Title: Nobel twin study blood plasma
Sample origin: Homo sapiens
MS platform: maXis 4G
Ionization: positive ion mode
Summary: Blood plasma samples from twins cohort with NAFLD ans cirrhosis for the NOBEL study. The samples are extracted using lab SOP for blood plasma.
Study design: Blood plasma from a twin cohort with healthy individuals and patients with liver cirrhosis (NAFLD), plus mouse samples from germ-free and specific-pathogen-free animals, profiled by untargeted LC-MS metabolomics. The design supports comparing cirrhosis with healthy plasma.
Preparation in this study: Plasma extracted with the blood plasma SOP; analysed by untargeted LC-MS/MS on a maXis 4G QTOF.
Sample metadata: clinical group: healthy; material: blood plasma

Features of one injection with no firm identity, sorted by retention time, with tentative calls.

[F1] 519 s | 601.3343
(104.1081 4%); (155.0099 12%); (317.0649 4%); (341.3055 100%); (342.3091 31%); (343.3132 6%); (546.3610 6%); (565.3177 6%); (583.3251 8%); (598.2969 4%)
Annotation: Composition C27H54O12P+; not identified further.

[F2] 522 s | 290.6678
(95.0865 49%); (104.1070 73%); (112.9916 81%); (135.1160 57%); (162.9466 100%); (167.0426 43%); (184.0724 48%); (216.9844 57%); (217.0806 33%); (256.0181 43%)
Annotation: No formula scored well. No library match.

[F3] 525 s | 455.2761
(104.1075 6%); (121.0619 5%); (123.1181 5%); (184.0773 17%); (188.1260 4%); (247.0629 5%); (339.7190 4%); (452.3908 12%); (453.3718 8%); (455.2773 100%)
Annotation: Composition C26H40NaO5+; not identified further. This ion alone may not settle the call.

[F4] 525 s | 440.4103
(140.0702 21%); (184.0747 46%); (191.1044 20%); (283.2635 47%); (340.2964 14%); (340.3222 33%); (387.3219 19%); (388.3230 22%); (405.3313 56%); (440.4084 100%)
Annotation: Fragments with one fitting formula: 140.0702 C7H10NO2+. No formula scored well. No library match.

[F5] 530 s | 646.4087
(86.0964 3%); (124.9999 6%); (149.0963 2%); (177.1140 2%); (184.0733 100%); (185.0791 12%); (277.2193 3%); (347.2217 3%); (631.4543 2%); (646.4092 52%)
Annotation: Ion formula probably C33H61NO9P+.
Peak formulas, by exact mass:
124.9999: C2H6O4P+
646.4092: C33H61NO9P+ precursor

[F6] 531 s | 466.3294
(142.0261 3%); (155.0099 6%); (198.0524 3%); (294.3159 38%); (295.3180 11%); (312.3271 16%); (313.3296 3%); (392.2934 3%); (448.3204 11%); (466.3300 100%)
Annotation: Composition C23H49NO6P+; not identified further. This scan alone may not settle the call.

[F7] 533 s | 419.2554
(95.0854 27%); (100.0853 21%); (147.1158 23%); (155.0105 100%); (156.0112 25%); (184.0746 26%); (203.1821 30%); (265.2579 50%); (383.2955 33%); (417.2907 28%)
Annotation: Likely formula C21H39O6P ([M+H]+, ion C21H40O6P+).

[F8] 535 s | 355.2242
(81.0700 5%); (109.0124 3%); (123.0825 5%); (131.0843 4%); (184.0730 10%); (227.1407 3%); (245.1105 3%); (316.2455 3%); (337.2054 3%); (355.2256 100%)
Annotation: Fragments with one fitting formula: 81.0700 C6H9+. No formula scored well. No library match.

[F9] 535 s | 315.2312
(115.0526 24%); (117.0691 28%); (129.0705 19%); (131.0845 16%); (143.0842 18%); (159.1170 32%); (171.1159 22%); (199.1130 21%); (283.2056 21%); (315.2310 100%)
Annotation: Composition C21H31O2+; not identified further.

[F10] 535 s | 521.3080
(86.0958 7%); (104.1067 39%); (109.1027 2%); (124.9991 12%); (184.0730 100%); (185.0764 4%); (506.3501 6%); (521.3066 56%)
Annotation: Fragments with one fitting formula: 104.1067 C5H14NO+, 86.0958 C5H12N+. Often a marker: 104.1067 (choline); isomers are possible. No formula scored well. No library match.

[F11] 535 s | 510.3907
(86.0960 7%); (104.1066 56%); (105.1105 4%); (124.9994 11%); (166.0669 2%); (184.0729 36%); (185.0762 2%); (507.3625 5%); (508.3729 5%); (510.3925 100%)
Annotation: Likely the lipid LPC O-18:0 (C26H56NO6P, [M+H]+). Estimated probability 0.74.
Peak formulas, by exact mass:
86.0960: C5H12N+
104.1066: C5H14NO+
124.9994: C2H6O4P+
510.3925: C26H57NO6P+ precursor

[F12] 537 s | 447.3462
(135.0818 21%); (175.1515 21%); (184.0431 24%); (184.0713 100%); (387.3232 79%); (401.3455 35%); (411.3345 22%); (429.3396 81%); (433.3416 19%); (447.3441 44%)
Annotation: Precursor loses C2H4O2 to 387.3232. No formula scored well. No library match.

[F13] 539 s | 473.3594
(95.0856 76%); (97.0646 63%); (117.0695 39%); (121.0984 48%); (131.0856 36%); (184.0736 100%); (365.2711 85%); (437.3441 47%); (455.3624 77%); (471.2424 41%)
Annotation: Fragments with one fitting formula: 131.0856 C10H11+, 117.0695 C9H9+, 97.0646 C6H9O+, 95.0856 C7H11+. No formula scored well. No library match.

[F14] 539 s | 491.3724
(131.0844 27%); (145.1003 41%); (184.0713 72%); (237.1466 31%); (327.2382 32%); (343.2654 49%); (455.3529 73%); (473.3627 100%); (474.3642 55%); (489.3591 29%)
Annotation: Fragments with one fitting formula: 145.1003 C11H13+. No formula scored well. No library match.

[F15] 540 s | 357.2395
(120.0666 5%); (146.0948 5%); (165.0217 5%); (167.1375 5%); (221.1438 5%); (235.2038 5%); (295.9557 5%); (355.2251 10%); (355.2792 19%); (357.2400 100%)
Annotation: Composition C21H32F3O+; not identified further. This scan alone may not settle the call.
